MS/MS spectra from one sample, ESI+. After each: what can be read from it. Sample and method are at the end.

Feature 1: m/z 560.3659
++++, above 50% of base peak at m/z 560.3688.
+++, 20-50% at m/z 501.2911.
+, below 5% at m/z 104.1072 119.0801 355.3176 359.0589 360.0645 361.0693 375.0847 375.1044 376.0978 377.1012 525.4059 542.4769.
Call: Precursor loses C3H9N to 501.2911. Small ions: 104.1072 C5H14NO+. It comes off at 2.9 min.

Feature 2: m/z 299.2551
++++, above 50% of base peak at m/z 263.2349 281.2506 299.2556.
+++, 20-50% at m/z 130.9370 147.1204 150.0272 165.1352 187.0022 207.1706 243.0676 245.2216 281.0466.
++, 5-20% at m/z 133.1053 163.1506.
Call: Precursor loses 2 H2O to 263.2349, 3 H2O to 245.2216. It comes off at 3.0 min.

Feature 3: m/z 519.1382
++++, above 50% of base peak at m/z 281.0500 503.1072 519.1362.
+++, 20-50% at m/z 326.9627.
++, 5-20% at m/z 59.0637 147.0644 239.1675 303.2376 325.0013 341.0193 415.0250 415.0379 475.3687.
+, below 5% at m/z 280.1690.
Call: Reads as siloxane background ion. It comes off at 3.0 min.

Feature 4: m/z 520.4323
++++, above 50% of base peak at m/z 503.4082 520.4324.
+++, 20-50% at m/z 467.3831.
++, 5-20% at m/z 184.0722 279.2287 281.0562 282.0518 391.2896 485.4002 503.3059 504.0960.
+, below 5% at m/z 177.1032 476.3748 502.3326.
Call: Tentative formulas, best first: C27H58N3O6+ 0.12. It comes off at 3.0 min.

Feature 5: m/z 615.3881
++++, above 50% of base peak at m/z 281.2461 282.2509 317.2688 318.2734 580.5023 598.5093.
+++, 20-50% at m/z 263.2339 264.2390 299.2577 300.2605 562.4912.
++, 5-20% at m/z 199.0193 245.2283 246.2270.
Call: The ion is C34H56NaO8+. This ion alone may not settle the call. It comes off at 3.0 min.

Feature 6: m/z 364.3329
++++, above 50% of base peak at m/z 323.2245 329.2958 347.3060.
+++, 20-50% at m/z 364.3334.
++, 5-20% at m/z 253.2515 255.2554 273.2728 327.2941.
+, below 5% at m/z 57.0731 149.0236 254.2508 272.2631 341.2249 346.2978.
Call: Precursor loses NH3 to 347.3060, H2O + NH3 to 329.2958. It comes off at 3.2 min.

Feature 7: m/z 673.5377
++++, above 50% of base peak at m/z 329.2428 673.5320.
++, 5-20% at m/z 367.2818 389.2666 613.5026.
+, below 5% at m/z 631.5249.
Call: Tentative formulas, best first: C37H73N2O8+ 0.18. It comes off at 3.2 min.

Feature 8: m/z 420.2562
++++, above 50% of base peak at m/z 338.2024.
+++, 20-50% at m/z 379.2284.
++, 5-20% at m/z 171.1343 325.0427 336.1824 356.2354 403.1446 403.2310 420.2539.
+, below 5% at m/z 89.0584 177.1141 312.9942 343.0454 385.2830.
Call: Precursor loses NH3 to 403.2310. It comes off at 3.3 min.

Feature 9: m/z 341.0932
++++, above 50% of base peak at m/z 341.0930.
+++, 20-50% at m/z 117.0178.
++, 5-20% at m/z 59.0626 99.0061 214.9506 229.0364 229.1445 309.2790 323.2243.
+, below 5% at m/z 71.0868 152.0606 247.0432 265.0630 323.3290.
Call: Unknown. It comes off at 3.4 min.

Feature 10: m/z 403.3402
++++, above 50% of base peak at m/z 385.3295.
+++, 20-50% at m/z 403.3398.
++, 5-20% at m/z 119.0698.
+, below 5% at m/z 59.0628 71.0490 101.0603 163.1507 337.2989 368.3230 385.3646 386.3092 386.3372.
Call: [M+H]+ of C23H46O5; a weak lead is [3-hydroxy-2,2-bis(hydroxymethyl)propyl] octadecanoate, CCCCCCCCCCCCCCCCCC(=O)OCC(CO)(CO)CO or something close to it. Likely class: Fatty Acyls. It comes off at 3.4 min.
Fragment ions: 403.3398 C23H47O5+ precursor; 385.3295 C23H45O4+ loss of H2O; 119.0698 C5H11O3+
Candidates for C23H46O5 [M+H]+, with the chance of each: [3-hydroxy-2,2-bis(hydroxymethyl)propyl] octadecanoate, CCCCCCCCCCCCCCCCCC(=O)OCC(CO)(CO)CO (0.22); CC(CCC(C(=O)OCC(CO)(CO)CO)C(C)CC(C)(C)C)CC(C)(C)C (0.06); other (0.72)

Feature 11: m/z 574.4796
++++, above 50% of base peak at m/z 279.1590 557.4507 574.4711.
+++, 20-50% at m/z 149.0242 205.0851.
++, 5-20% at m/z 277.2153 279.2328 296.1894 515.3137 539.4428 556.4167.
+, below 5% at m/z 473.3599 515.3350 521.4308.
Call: Tentative formulas, best first: C34H65NNaO4+ 0.09. Precursor loses NH3 to 557.4507, H2O + NH3 to 539.4428. It comes off at 3.4 min.

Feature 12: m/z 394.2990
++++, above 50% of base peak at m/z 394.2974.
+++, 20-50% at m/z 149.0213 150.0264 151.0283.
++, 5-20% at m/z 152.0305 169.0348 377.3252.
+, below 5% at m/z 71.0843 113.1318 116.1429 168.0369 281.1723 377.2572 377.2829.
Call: Small ions: 116.1429 C7H18N+, 113.1318 C8H17+. It comes off at 3.5 min.

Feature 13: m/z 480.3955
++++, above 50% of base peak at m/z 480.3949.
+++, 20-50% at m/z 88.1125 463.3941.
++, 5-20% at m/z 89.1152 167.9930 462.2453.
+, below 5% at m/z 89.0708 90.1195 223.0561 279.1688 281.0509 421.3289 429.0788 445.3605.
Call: Small ions: 89.0708 C3H9N2O+, 88.1125 C5H14N+. It comes off at 3.6 min.

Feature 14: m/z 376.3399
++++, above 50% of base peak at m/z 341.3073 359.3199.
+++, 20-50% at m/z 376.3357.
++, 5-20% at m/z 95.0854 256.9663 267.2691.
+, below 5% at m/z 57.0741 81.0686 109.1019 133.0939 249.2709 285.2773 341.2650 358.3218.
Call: Tentative composition C21H46NO4+. This ion alone may not settle the call. It comes off at 3.7 min.

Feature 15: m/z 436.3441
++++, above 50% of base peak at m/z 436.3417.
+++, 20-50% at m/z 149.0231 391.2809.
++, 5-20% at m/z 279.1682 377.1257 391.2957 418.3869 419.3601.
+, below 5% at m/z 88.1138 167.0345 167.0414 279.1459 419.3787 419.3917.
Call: The ion is C26H46NO4+. A better scan would help confirm this. It comes off at 3.7 min.

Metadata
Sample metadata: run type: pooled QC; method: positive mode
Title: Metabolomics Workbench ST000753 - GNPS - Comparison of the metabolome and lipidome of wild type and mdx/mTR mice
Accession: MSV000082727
